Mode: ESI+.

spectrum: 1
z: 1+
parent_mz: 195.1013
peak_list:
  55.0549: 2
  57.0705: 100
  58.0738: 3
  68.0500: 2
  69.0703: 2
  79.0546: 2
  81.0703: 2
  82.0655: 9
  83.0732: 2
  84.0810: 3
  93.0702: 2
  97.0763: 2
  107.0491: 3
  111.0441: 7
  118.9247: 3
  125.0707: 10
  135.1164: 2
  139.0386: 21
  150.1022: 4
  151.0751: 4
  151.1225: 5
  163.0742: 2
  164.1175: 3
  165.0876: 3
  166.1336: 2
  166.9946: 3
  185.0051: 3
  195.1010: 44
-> Fragments with one fitting formula: 57.0705 C4H9+. Elutes at 3.9 min.

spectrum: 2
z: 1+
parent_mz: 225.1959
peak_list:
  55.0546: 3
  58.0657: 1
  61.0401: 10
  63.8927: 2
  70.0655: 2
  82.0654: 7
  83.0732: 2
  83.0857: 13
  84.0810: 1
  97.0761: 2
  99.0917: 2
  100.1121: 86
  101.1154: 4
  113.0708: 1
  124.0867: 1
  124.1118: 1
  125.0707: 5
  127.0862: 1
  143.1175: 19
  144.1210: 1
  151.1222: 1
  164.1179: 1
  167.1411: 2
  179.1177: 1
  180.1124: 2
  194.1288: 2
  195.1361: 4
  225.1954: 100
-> Fragments with one fitting formula: 100.1121 C6H14N+, 83.0857 C6H11+, 82.0654 C5H8N+. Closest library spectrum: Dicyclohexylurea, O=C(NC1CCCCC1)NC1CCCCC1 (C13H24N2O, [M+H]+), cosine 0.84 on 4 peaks; too weak to name it. Elutes at 4.0 min.

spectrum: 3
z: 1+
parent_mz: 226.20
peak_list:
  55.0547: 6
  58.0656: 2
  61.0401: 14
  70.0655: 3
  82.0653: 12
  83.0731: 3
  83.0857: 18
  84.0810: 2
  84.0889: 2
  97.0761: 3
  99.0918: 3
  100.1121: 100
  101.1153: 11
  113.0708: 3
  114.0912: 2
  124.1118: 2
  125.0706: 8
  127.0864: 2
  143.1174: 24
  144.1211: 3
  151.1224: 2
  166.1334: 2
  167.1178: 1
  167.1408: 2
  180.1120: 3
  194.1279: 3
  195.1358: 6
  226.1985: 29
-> [M+H]+ of C13H24N2O, probably Dicyclohexylurea, O=C(NC1CCCCC1)NC1CCCCC1. Likely class: Organic carbonic acids and derivatives. What was isolated is the M+1 isotope of that ion. Elutes at 4.0 min.

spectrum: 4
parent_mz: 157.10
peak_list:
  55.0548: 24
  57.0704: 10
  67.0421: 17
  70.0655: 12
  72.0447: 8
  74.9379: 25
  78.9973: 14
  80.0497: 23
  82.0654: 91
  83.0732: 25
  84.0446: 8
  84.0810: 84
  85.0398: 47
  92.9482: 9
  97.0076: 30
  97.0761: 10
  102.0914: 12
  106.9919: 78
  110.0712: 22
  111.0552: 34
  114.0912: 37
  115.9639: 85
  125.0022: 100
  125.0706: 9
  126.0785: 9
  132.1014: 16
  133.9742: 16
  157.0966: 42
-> Fragments with one fitting formula: 57.0704 C4H9+, 55.0548 C4H7+. Elutes at 4.0 min.

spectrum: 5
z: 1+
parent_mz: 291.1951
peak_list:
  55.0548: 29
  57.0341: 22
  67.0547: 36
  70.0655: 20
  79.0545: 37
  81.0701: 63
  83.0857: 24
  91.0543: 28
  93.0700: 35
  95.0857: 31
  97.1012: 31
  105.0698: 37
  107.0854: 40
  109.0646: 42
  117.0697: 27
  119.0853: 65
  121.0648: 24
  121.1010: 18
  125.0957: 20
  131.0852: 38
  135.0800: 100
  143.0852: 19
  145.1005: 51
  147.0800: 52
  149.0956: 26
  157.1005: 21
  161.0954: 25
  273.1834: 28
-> Fragments with one fitting formula: 131.0852 C10H11+, 119.0853 C9H11+, 107.0854 C8H11+, 105.0698 C8H9+, 81.0701 C6H9+. Elutes at 4.0 min.

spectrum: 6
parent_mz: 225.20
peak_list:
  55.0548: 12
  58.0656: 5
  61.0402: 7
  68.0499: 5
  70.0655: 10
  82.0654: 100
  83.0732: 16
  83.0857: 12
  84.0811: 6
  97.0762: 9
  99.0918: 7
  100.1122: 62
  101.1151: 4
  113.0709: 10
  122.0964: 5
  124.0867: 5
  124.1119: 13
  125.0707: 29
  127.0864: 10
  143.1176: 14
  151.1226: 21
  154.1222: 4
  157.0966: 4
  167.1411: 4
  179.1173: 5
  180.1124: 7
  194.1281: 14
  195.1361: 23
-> Unknown. Elutes at 4.0 min.

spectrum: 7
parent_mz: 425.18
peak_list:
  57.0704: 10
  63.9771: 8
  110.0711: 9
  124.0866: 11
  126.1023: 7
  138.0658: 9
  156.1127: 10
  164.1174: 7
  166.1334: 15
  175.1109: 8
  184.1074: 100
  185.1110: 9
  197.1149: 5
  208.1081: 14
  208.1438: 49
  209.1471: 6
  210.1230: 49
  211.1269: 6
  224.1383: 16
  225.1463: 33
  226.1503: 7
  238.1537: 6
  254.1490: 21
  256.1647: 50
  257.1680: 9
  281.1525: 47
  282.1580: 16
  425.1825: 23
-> Fragments with one fitting formula: 166.1334 C9H16N3+, 156.1127 C7H14N3O+, 124.0866 C6H10N3+, 110.0711 C5H8N3+, 57.0704 C4H9+. Elutes at 4.1 min.

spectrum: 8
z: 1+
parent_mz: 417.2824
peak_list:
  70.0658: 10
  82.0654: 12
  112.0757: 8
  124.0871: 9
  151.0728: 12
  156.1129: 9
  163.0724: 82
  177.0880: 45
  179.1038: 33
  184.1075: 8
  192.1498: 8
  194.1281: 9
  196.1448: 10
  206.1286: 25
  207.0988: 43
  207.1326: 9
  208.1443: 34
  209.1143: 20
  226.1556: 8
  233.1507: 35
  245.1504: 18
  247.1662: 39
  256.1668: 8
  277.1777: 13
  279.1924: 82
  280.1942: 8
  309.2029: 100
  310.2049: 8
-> Fragments with one fitting formula: 156.1129 C7H14N3O+, 124.0871 C6H10N3+, 112.0757 C6H10NO+, 82.0654 C5H8N+, 70.0658 C4H8N+. Elutes at 4.2 min.

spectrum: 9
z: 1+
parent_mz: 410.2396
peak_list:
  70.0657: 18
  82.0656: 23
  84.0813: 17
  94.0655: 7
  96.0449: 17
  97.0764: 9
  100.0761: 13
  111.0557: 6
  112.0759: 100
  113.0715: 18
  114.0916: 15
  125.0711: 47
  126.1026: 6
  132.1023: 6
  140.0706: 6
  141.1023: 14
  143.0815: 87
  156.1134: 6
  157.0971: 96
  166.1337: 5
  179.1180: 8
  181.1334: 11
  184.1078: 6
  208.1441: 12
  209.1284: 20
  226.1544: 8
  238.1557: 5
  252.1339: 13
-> Fragments with one fitting formula: 143.0815 C6H11N2O2+, 125.0711 C6H9N2O+, 113.0715 C5H9N2O+, 112.0759 C6H10NO+, 82.0656 C5H8N+. Elutes at 4.2 min.

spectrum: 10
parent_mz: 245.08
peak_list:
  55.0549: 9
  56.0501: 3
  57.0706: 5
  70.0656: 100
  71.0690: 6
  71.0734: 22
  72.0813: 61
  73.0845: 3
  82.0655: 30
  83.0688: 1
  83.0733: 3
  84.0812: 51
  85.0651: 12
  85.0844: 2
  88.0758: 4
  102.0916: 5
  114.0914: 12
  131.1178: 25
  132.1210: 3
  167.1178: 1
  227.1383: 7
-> Fragments with one fitting formula: 85.0651 C5H9O+, 84.0812 C5H10N+, 82.0655 C5H8N+, 72.0813 C4H10N+, 70.0656 C4H8N+. Elutes at 4.2 min.

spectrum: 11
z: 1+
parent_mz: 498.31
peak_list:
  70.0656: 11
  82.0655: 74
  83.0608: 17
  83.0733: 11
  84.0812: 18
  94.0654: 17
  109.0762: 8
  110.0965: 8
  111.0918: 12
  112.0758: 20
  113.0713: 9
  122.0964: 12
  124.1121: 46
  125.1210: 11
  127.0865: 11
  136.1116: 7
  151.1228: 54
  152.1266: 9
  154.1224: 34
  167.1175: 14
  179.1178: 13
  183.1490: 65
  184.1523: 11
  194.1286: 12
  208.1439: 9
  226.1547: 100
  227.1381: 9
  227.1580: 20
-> Fragments with one fitting formula: 151.1228 C9H15N2+, 124.1121 C8H14N+, 112.0758 C6H10NO+, 84.0812 C5H10N+, 82.0655 C5H8N+. Elutes at 4.3 min.

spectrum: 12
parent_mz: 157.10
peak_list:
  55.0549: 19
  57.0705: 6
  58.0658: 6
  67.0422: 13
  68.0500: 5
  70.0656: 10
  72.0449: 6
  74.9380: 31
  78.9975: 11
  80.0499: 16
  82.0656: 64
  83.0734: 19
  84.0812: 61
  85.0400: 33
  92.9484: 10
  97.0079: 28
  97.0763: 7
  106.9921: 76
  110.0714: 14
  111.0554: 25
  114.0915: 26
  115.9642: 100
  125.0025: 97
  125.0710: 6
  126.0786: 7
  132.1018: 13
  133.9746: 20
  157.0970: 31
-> Fragments with one fitting formula: 57.0705 C4H9+, 55.0549 C4H7+. Elutes at 4.4 min.

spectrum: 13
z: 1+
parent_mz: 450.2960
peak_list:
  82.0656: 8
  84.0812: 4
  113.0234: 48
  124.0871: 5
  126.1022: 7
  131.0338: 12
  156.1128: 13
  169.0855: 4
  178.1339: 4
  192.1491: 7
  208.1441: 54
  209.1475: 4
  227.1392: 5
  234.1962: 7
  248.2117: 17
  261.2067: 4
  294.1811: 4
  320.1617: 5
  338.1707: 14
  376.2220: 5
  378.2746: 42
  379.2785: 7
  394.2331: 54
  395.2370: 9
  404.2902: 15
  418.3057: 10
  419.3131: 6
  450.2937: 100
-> Fragments with one fitting formula: 156.1128 C7H14N3O+, 126.1022 C6H12N3+, 124.0871 C6H10N3+, 113.0234 C5H5O3+, 82.0656 C5H8N+. Elutes at 4.4 min.

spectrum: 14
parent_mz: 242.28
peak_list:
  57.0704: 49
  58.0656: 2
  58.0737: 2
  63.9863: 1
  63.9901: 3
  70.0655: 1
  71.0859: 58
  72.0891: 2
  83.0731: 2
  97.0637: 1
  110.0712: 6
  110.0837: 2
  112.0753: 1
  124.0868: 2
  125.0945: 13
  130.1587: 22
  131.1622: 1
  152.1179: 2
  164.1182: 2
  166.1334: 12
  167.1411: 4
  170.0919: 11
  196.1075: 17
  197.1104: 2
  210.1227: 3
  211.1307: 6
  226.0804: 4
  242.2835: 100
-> Unassigned. Elutes at 4.4 min.

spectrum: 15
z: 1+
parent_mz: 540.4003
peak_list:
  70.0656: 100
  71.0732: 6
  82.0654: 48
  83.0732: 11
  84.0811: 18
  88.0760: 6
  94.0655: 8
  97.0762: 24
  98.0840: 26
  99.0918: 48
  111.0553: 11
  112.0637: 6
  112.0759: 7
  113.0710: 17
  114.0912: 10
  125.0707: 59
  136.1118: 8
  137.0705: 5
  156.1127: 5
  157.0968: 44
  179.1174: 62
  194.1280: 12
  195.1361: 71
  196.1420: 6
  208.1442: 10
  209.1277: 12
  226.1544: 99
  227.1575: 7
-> Fragments with one fitting formula: 99.0918 C5H11N2+, 97.0762 C5H9N2+, 84.0811 C5H10N+, 82.0654 C5H8N+, 70.0656 C4H8N+. Elutes at 4.5 min.

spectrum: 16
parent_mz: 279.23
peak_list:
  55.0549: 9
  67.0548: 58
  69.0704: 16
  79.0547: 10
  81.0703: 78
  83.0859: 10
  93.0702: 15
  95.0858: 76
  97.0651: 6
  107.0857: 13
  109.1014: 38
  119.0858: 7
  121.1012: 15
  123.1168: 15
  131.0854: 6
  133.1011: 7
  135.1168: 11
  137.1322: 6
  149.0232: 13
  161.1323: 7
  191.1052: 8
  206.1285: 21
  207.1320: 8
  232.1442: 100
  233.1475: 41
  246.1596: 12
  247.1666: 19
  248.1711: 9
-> Fragments with one fitting formula: 123.1168 C9H15+, 121.1012 C9H13+, 107.0857 C8H11+, 69.0704 C5H9+, 67.0548 C5H7+. Elutes at 4.5 min.

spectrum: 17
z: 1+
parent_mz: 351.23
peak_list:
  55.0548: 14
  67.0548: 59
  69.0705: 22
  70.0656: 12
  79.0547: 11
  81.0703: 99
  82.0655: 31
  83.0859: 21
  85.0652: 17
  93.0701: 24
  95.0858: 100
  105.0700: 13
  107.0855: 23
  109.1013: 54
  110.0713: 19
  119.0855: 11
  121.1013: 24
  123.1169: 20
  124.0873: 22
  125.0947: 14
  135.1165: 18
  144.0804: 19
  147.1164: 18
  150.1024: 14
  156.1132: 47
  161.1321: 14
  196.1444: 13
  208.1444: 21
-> Fragments with one fitting formula: 109.1013 C8H13+, 95.0858 C7H11+, 82.0655 C5H8N+, 81.0703 C6H9+, 67.0548 C5H7+. Elutes at 4.5 min.

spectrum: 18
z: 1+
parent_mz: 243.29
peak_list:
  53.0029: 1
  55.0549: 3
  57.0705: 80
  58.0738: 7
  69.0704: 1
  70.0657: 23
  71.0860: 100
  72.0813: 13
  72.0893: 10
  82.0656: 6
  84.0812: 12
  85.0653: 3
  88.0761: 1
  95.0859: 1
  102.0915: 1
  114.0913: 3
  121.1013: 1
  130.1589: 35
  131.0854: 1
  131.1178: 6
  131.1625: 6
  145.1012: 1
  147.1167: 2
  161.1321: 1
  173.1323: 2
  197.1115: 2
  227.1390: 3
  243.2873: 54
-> Not annotated. Elutes at 4.5 min.

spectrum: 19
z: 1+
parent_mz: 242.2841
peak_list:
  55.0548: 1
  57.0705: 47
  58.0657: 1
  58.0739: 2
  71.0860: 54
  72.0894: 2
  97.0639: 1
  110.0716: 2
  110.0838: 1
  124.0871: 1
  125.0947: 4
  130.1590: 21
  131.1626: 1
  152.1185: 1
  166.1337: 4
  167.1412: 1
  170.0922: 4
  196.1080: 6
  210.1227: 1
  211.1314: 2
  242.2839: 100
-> Fragments with one fitting formula: 130.1590 C8H20N+, 71.0860 C5H11+, 57.0705 C4H9+. Elutes at 4.5 min.

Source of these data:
Organism: Euphorbiaceae
MS platform: Q-Exactive Plus
Preparation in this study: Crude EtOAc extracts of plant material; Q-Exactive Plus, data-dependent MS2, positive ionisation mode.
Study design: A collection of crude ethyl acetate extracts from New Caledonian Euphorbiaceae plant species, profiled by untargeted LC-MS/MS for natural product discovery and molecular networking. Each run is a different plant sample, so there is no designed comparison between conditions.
Setting: New Caledonia
Material: plant crude extract
Extract: ethyl acetate
Method: Q-Exactive Plus, ddMS2, positive mode
Project: New Caledonian Euphorbiaceae part1
Keywords: euphorbiaceae, new-caledonia
